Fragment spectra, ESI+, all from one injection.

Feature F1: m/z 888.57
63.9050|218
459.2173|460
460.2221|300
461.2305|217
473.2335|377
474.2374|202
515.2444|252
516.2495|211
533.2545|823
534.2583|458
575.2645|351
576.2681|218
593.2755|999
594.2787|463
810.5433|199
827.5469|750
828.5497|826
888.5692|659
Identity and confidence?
Likely formula C55H74N4O6 ([M+H]+, ion C55H75N4O6+). What was isolated is the M+1 isotope of that ion. (p = 0.79). Retention 10.9 min.

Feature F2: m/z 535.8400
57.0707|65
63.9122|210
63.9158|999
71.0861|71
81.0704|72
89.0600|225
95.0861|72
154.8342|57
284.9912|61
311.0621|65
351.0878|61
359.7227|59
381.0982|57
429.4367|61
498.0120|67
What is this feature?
Likely inorganic or metal-containing ion. A better scan would help confirm this. (p = 0.78). Retention 10.9 min.

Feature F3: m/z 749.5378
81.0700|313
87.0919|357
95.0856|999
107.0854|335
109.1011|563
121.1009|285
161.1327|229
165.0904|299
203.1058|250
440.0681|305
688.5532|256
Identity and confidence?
Small ions: 161.1327 C12H17+, 109.1011 C8H13+, 107.0854 C8H11+, 95.0856 C7H11+, 87.0919 C4H11N2+, 81.0700 C6H9+. Retention 10.9 min.

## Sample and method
Sample origin: Euphorbiaceae
Acquired on: Q-Exactive Plus
Preparation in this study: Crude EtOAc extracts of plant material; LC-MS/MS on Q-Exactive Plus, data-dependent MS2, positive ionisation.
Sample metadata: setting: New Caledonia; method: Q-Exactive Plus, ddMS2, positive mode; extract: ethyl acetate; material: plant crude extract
Dataset: New Caledonian Euphorbiaceae part2
Accession: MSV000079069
